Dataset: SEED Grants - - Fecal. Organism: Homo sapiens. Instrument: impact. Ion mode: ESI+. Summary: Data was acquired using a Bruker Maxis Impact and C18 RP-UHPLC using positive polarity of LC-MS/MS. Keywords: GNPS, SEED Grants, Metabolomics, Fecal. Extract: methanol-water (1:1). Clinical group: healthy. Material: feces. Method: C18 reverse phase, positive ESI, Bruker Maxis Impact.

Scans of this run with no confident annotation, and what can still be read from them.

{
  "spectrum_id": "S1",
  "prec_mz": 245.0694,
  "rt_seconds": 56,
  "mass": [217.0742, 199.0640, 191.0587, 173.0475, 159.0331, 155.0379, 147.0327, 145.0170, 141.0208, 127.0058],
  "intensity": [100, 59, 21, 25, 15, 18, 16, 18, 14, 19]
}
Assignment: Reads as metal adduct ion. A better scan would help confirm this. Confidence 0.83.

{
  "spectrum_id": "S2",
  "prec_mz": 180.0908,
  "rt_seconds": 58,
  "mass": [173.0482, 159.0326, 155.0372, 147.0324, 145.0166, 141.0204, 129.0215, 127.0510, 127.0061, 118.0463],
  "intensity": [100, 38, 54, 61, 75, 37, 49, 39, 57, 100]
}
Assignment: Likely calcium adduct ion: CaC5H18NO3+. Confidence 0.52.

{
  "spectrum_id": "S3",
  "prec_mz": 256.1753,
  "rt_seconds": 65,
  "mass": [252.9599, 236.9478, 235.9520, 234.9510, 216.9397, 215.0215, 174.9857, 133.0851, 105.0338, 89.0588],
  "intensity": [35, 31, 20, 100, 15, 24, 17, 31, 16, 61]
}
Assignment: Tentative composition C10H26NO6+. Some main peaks are unassigned, so the spectrum may be mixed.

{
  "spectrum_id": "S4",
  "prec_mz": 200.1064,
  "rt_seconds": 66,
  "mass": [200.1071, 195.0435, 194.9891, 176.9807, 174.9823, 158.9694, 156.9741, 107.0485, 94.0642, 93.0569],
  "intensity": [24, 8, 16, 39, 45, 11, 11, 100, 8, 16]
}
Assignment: C13H14NO+; most likely C13H13NO as [M+H]+. No structure assigned.

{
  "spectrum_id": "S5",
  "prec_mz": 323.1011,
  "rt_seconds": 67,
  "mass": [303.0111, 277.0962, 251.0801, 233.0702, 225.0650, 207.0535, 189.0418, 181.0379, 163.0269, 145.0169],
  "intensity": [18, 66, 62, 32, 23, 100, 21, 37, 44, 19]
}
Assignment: Ranked ion formulas (unconfirmed): C18H15N2O4+ (score 0.41, explains 86%). Losses from the precursor: CH2O2 to 277.0962.

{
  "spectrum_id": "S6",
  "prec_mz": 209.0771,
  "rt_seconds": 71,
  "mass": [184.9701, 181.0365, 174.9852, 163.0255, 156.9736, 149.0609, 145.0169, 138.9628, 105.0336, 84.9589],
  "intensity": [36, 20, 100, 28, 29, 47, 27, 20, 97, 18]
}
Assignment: Reads as inorganic or metal-containing ion. A better scan would help confirm this. Confidence 0.71.

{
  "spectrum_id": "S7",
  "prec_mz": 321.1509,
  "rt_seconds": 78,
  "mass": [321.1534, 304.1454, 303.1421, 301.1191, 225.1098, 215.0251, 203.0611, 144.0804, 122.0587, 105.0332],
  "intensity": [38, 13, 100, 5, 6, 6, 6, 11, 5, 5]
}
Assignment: No annotation.

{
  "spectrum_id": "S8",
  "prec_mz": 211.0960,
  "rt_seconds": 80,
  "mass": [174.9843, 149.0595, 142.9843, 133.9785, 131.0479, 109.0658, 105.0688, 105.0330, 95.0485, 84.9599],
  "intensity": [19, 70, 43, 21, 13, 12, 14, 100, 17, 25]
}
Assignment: [M+H]+ of C11H14O4; best candidate, uncertain: 2-(2-Hydroxyethoxy)ethyl benzoate, O=C(OCCOCCO)c1ccccc1. Likely class: Benzene and substituted derivatives. Confidence 0.70.
Ranked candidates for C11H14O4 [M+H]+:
0.70 2-(2-Hydroxyethoxy)ethyl benzoate, O=C(OCCOCCO)c1ccccc1
0.30 other
Peak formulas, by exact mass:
95.0485 C6H7O+
105.0330 C7H5O+
105.0688 C8H9+
109.0658 C7H9O+
131.0479 C9H7O+ (loss of C2H8O3)
149.0595 C9H9O2+ (loss of C2H6O2)

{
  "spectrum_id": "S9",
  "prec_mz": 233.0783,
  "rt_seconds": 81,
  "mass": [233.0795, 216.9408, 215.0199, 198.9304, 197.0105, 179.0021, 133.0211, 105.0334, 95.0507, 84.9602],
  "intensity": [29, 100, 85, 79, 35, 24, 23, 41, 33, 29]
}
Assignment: Ion formula C11H14NaO4+; adduct and structure open. Another ion of the same compound would help confirm this. Some main peaks are unassigned, so the spectrum may be mixed.

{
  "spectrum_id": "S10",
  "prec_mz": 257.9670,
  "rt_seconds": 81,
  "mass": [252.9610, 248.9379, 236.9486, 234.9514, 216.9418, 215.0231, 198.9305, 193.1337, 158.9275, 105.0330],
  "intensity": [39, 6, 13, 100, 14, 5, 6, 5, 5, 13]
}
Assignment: Reads as inorganic or metal-containing ion. Confidence 0.80.

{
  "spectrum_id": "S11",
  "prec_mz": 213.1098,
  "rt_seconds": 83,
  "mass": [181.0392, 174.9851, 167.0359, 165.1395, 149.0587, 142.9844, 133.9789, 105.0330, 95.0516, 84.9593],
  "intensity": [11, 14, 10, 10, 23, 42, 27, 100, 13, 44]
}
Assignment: Tentative composition C11H17O4+. A better scan would help confirm this. Some main peaks are unassigned, so the spectrum may be mixed.

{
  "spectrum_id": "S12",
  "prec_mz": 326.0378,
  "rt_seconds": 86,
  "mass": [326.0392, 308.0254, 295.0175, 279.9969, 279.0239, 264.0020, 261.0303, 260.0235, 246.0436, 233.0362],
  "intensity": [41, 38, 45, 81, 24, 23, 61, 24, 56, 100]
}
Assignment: Likely Urothion, CSc1c(C(O)CO)sc2nc3nc(N)[nH]c(=O)c3nc12 (C11H11N5O3S2, [M+H]+). Likely class: Pteridines and derivatives. Confidence 0.74.
Ranked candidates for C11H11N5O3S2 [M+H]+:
0.74 Urothion, CSc1c(C(O)CO)sc2nc3nc(N)[nH]c(=O)c3nc12
0.26 other
Peak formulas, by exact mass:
246.0436 C10H8N5OS+ (loss of CH4O2S)
264.0020 C9H6N5OS2+ (loss of C2H6O2)
279.9969 C9H6N5O2S2+ (loss of C2H6O)
308.0254 C11H10N5O2S2+ (loss of H2O)
326.0392 C11H12N5O3S2+ precursor

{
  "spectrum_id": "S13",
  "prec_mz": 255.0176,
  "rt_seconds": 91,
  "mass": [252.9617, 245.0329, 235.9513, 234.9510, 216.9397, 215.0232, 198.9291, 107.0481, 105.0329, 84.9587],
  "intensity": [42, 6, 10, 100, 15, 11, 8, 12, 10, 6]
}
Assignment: Reads as inorganic or metal-containing ion. Confidence 0.80.

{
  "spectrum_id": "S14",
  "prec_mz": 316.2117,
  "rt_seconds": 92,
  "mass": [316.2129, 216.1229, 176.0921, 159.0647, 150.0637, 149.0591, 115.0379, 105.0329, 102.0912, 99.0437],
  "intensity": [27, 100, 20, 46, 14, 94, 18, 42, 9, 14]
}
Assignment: [M+H]+ of C16H29NO5; a weak lead is COC(=O)CCC(=O)OCCN1C(C)(C)CC(O)CC1(C)C or something close to it. Confidence 0.52.
Ranked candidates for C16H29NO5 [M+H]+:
0.41 COC(=O)CCC(=O)OCCN1C(C)(C)CC(O)CC1(C)C
0.07 C=C(CC(=O)OC)OOCCN1C(C)(C)CC(O)CC1(C)C
0.05 COC(=O)CCC(=O)OCCN1C(C)(C)CCC(O)C1(C)C
0.47 other
Peak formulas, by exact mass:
99.0437 C5H7O2+
102.0912 C5H12NO+
105.0329 C7H5O+
115.0379 C5H7O3+
149.0591 C9H9O2+
159.0647 C7H11O4+
176.0921 C7H14NO4+
216.1229 C10H18NO4+
316.2129 C16H30NO5+ precursor

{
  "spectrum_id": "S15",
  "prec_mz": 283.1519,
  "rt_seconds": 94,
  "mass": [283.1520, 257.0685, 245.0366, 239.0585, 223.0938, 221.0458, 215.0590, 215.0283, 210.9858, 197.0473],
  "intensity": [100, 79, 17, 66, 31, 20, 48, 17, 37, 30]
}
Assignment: Tentative composition C13H24NaO5+. Some main peaks are unassigned, so the spectrum may be mixed.

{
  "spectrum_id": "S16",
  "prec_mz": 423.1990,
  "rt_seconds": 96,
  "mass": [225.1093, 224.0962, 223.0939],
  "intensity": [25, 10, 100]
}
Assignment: Tentative composition C20H32NaO8+. Confidence 0.70.

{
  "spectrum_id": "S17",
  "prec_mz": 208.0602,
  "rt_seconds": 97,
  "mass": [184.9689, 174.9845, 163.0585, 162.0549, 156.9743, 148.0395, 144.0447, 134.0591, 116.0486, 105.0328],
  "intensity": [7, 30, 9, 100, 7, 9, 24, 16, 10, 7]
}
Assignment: C10H10NO4+; most likely C10H9NO4 as [M+H]+. No structure assigned. Likely class: Indoles and derivatives. A better scan would help confirm this. Confidence 0.93.
Ranked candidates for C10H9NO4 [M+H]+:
0.12 2-(7-hydroxy-2-oxo-1,3-dihydroindol-3-yl)acetic acid, O=C(O)CC1C(=O)Nc2c(O)cccc21
0.04 2-(6-hydroxy-2-oxo-1,3-dihydroindol-3-yl)acetic acid, O=C(O)CC1C(=O)Nc2cc(O)ccc21
0.03 2-(5-hydroxy-2-oxo-1,3-dihydroindol-3-yl)acetic acid, O=C(O)CC1C(=O)Nc2ccc(O)cc21 (in silico)
0.81 other
Peak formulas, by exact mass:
105.0328 C7H5O+
116.0486 C8H6N+ (loss of C2H4O4)
134.0591 C8H8NO+ (loss of C2H2O3)
144.0447 C9H6NO+ (loss of CH2O2 + H2O)
148.0395 C8H6NO2+ (loss of C2H4O2)
162.0549 C9H8NO2+ (loss of CH2O2)

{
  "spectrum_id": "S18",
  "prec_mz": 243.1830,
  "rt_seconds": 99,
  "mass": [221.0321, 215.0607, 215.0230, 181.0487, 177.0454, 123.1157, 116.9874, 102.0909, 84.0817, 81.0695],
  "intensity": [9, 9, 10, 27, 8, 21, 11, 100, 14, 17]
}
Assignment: By mass alone: 84.0817 C5H10N+.

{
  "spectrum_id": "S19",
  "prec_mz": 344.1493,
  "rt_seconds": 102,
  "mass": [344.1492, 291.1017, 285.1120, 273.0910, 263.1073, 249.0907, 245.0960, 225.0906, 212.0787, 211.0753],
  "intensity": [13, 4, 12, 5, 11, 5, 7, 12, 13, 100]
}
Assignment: Tentative composition C19H22NO5+. Confidence 0.84.
Peak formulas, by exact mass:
211.0753 C14H11O2+
225.0906 C15H13O2+
245.0960 C18H13O+ (loss of CH9NO4)
249.0907 C17H13O2+ (loss of C2H9NO3)
263.1073 C18H15O2+ (loss of CH7NO3)
273.0910 C19H13O2+ (loss of H9NO3)
285.1120 C17H17O4+ (loss of C2H5NO)
291.1017 C19H15O3+ (loss of 2 H2O + NH3)
344.1492 C19H22NO5+ precursor

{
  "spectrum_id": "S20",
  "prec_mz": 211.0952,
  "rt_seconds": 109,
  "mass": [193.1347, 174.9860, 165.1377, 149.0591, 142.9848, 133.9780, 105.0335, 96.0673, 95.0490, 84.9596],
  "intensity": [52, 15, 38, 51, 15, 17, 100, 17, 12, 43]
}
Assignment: Ion formula C11H15O4+; adduct and structure open. A better scan would help confirm this. Some main peaks are unassigned, so the spectrum may be mixed.

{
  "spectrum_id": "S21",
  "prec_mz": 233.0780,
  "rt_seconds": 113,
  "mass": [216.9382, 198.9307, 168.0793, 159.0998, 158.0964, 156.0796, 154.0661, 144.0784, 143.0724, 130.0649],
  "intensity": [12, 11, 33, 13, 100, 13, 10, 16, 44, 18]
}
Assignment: Tentative composition C11H14NaO4+. Another ion of the same compound would help confirm this. Some main peaks are unassigned, so the spectrum may be mixed.

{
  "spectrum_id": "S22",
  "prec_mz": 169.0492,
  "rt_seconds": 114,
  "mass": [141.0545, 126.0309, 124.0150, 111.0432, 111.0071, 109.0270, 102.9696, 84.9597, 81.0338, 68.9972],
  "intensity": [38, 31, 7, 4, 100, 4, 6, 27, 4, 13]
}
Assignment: [M+H]+ of C8H8O4; best candidate, uncertain: 2,6-Dimethoxyquinone, COC1=CC(=O)C=C(OC)C1=O. Likely class: Organooxygen compounds. Confidence 0.59.
Ranked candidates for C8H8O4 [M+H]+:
0.59 2,6-Dimethoxyquinone, COC1=CC(=O)C=C(OC)C1=O
0.14 2,5-Dimethoxy-1,4-benzoquinone, COC1=CC(=O)C(OC)=CC1=O
0.05 4,5-dimethoxycyclohexa-3,5-diene-1,2-dione, COC1=CC(=O)C(=O)C=C1OC
0.04 3,5-dimethoxycyclohexa-3,5-diene-1,2-dione, COC1=CC(=O)C(=O)C(OC)=C1
0.18 other
Peak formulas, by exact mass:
68.9972 C3HO2+
111.0071 C5H3O3+ (loss of C3H6O)
111.0432 C6H7O2+ (loss of C2H2O2)
141.0545 C7H9O3+ (loss of CO)

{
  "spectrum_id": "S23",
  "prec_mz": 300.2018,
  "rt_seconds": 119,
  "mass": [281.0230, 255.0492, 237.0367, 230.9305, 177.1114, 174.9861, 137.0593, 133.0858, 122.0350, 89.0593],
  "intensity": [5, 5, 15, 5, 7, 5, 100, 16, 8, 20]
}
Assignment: Likely Hexaethylene glycol, OCCOCCOCCOCCOCCOCCO (C12H26O7, [M+NH4]+). A better scan would help confirm this. Confidence 0.80.
Ranked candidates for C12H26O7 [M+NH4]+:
0.80 Hexaethylene glycol, OCCOCCOCCOCCOCCOCCO
0.20 other
Peak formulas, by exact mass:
89.0593 C4H9O2+
133.0858 C6H13O3+
137.0593 C8H9O2+

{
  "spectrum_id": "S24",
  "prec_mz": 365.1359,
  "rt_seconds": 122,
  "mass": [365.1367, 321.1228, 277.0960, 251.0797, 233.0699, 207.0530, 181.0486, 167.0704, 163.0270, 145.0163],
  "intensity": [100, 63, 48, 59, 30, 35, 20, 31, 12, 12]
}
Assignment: Reads as metal adduct ion. Confidence 0.57.

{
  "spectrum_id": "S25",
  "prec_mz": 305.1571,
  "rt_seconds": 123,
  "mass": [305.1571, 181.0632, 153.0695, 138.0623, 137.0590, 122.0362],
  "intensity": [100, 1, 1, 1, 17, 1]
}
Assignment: Likely Hexaethylene glycol, OCCOCCOCCOCCOCCOCCO (C12H26O7, [M+Na]+). Another ion of the same compound would help confirm this. Confidence 0.80.
Peak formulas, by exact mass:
137.0590 C8H9O2+
305.1571 C12H26NaO7+ precursor

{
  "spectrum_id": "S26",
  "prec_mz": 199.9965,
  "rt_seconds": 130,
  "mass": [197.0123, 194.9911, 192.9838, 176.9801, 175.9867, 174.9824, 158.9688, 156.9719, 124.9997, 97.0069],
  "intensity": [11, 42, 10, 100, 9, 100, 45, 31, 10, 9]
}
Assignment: Reads as inorganic or metal-containing ion. Confidence 0.80.

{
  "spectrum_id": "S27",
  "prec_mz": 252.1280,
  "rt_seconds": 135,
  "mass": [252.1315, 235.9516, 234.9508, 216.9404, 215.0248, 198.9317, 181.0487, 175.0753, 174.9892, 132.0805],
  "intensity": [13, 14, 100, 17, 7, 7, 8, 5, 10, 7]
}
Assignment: Reads as inorganic or metal-containing ion. Confidence 0.80.

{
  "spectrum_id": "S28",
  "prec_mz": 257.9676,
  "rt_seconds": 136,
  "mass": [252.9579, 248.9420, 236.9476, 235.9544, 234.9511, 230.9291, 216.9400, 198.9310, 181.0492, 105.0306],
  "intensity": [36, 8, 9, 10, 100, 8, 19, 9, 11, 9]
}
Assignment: Reads as inorganic or metal-containing ion. Confidence 0.80.

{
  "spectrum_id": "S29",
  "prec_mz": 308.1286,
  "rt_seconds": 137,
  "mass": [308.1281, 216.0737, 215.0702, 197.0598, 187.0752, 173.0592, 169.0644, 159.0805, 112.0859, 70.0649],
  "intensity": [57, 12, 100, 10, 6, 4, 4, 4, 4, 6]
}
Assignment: Ranked ion formulas (unconfirmed): C11H22N3O5S+ (score 0.30, explains 100%). By mass alone: 70.0649 C4H8N+.

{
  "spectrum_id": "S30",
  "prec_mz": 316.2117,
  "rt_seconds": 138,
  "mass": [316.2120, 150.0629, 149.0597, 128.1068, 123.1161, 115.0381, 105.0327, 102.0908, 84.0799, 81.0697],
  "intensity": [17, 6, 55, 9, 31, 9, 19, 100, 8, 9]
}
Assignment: C16H30NO5+; most likely C16H29NO5 as [M+H]+. No structure assigned. Likely class: Fatty Acyls. Confidence 0.89.
Ranked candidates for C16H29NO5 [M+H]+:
0.21 COC(=O)CCC(=O)OCCN1C(C)(C)CC(O)CC1(C)C
0.06 COC(=O)CCC(=O)OC1CC(C)(C)N(CCO)C(C)(C)C1 (in silico)
0.73 other
Peak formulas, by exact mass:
81.0697 C6H9+
84.0799 C5H10N+
102.0908 C5H12NO+
105.0327 C7H5O+
115.0381 C5H7O3+
123.1161 C9H15+
128.1068 C7H14NO+
149.0597 C9H9O2+
316.2120 C16H30NO5+ precursor
